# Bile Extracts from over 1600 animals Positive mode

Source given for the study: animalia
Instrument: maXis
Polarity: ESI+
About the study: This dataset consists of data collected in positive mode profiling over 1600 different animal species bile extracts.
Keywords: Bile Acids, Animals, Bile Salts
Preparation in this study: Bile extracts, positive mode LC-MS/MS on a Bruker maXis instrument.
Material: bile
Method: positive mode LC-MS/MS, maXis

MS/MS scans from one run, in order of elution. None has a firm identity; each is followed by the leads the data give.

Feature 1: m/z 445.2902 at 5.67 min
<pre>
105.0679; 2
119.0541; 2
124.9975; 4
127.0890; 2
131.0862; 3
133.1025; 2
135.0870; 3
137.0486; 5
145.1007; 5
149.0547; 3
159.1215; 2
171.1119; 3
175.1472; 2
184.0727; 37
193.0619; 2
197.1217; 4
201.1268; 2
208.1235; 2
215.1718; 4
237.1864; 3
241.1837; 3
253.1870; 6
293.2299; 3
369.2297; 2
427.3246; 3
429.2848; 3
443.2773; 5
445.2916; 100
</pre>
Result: Small ions: 133.1025 C10H13+, 131.0862 C10H11+. No formula scored well. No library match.

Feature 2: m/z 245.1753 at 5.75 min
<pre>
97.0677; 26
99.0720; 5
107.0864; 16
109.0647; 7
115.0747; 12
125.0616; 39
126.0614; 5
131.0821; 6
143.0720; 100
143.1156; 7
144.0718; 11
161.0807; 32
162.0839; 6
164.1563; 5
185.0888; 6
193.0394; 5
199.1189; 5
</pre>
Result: Ion formula probably C13H25O4+.
Possible structures for C13H24O4 [M+H]+ (probability): dipropan-2-yl heptanedioate, CC(C)OC(=O)CCCCCC(=O)OC(C)C: 28%; dipropyl heptanedioate, CCCOC(=O)CCCCCC(=O)OCCC: 4%; not listed: 68%

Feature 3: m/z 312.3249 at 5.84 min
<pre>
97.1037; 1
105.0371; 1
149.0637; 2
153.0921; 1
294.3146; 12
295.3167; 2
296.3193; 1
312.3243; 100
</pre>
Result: Neutral losses: H2O to 294.3146. Ion C20H42NO+, likely [M+H]+ of C20H41NO; structure open.

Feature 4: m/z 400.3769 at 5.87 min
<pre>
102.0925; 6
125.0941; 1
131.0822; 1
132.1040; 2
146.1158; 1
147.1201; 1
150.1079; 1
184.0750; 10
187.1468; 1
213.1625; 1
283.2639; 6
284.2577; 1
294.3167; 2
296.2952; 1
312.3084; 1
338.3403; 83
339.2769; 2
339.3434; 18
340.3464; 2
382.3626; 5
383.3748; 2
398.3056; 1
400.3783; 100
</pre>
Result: Tentatively CCCCCCCCC=CCCCCCCCCN(CCO)CCOCCO or a related isomer (C24H49NO3, [M+H]+).
Possible structures for C24H49NO3 [M+H]+ (probability): CCCCCCCCC=CCCCCCCCCN(CCO)CCOCCO: 70%; not listed: 30%

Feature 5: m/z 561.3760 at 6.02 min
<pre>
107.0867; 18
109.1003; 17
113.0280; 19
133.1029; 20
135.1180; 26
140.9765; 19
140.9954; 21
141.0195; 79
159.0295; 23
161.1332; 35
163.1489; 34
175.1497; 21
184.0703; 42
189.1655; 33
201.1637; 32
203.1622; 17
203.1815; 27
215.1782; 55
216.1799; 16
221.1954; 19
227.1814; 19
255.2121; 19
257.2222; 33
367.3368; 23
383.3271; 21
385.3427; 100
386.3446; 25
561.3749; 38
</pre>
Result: Neutral losses: C6H8O6 to 385.3427. Small ions: 163.1489 C12H19+, 161.1332 C12H17+, 135.1180 C10H15+, 107.0867 C8H11+. No formula scored well. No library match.

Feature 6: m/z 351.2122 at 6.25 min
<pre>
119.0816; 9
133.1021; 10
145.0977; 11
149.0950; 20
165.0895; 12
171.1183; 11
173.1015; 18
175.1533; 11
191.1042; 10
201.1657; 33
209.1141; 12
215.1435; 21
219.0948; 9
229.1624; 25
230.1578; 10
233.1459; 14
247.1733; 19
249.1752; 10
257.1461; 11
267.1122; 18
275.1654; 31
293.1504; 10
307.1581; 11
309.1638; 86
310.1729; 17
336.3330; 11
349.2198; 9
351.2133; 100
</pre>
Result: Small ions: 171.1183 C13H15+, 133.1021 C10H13+. No formula scored well. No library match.

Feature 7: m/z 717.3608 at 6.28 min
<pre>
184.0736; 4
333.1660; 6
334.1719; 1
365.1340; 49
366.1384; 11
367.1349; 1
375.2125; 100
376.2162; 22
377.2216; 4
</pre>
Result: Formula candidates: C40H54NaO10+ (100% of fragment height). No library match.

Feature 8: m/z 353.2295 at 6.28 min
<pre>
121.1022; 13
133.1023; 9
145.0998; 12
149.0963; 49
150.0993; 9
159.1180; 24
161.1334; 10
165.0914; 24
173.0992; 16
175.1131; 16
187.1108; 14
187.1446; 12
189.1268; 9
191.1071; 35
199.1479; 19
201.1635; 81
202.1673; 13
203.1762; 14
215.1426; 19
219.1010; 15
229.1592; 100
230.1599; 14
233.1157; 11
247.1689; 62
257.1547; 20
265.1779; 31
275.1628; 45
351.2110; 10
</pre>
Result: Ion formula probably C20H33O5+. This scan alone may not settle the call.

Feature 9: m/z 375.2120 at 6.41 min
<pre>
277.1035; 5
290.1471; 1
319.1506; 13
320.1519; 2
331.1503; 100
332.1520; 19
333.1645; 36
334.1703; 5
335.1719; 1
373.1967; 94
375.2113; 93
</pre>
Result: Neutral losses: C3H6 to 333.1645, C4H8 to 319.1506. Formula candidates: C29H27+ (81% of fragment height); C17H31N2O7+ (78% of fragment height). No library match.

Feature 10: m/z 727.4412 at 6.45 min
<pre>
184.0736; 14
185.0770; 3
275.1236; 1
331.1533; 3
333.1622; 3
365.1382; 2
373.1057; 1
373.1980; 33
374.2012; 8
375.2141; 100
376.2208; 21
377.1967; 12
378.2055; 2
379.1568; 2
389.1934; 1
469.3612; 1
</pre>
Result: Ion formula probably C40H64NaO10+.

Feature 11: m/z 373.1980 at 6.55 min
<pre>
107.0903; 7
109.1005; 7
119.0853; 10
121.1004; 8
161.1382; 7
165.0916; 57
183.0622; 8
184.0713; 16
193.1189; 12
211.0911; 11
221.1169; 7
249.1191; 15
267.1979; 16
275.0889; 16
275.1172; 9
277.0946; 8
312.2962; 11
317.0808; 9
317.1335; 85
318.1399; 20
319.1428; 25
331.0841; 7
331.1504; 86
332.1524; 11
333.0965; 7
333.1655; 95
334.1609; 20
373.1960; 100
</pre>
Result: Neutral losses: C3H6 to 331.1504. Main product ions: 333.1655 C17H26NaO5+, 331.1504 C17H24NaO5+, 165.0916 C10H13O2+. Ion formula probably C20H30NaO5+.

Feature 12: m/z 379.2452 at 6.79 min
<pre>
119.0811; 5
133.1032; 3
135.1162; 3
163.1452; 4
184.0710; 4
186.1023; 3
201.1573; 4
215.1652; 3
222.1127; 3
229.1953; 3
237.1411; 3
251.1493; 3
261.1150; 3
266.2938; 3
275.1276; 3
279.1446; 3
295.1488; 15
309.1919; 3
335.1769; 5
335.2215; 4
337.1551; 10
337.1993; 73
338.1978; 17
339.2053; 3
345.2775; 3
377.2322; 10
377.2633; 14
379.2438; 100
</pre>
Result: Neutral losses: C3H6 to 337.1993. Small ions: 119.0811 C4H11N2O2+. No formula scored well. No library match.

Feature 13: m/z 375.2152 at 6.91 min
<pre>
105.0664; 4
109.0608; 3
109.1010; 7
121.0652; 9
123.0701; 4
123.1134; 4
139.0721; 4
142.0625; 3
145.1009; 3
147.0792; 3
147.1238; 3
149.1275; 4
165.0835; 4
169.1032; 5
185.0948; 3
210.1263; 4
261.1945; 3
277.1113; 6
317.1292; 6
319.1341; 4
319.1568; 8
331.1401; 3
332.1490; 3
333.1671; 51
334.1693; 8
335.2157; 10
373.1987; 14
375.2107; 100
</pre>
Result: Small ions: 149.1275 C6H17N2O2+, 147.1238 C5H15N4O+. No formula scored well. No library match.

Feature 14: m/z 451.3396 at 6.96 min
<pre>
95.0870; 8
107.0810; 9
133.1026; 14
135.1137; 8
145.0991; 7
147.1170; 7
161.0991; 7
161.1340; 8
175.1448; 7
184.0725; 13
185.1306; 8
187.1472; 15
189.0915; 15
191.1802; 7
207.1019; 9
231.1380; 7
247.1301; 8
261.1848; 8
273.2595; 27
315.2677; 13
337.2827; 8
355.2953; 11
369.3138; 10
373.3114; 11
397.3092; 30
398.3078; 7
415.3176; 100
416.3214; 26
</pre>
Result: Neutral losses: 2 H2O to 415.3176, 3 H2O to 397.3092. Ion formula probably C27H47O5+. Class: Steroids and steroid derivatives.

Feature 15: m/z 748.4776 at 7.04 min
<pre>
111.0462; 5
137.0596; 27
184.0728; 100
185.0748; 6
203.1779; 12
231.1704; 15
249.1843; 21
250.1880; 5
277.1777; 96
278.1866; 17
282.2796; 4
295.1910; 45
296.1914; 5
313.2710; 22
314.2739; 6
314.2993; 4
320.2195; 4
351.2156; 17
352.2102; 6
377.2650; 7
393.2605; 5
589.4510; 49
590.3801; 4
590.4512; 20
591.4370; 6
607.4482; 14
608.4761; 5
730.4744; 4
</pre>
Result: Ion formula probably C38H71NO11P+.

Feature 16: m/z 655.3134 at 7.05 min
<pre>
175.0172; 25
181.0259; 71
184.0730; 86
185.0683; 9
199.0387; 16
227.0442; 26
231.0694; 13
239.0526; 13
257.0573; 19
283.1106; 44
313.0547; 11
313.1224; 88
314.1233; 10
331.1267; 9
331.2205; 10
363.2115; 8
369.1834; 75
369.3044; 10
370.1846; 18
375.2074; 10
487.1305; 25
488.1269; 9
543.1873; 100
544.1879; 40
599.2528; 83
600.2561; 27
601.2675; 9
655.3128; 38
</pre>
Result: Neutral losses: C4H8 to 599.2528. Formula candidates: C40H44N2NaO5+ (92% of fragment height). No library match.

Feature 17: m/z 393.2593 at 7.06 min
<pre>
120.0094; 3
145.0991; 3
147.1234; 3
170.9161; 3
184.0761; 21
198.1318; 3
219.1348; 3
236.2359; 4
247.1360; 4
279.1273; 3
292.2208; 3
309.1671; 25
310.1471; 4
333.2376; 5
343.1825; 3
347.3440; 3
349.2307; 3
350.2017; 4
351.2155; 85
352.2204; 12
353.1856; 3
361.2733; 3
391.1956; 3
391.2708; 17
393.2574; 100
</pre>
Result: Neutral losses: C3H6 to 351.2155. Formula candidates: C18H37N2O7+ (55% of fragment height). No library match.

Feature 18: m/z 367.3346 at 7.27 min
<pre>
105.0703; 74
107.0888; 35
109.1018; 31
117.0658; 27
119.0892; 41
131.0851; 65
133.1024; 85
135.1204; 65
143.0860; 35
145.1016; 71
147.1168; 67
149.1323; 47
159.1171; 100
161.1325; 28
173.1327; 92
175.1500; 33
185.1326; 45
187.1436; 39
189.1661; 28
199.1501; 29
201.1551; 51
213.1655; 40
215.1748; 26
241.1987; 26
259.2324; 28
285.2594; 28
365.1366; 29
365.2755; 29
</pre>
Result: Small ions: 159.1171 C12H15+, 145.1016 C11H13+, 143.0860 C11H11+, 133.1024 C10H13+, 105.0703 C8H9+. Formula candidates: C27H43+ (69% of fragment height). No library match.

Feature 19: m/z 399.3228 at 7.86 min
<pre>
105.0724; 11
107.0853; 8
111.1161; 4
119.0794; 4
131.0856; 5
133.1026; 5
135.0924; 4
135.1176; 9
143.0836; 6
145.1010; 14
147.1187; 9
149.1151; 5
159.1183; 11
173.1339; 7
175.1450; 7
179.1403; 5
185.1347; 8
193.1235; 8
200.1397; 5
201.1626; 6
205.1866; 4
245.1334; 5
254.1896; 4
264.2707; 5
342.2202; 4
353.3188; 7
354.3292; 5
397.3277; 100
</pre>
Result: Ion formula probably C27H43O2+. This scan alone may not settle the call. Some main peaks are unassigned, so the spectrum may be mixed.
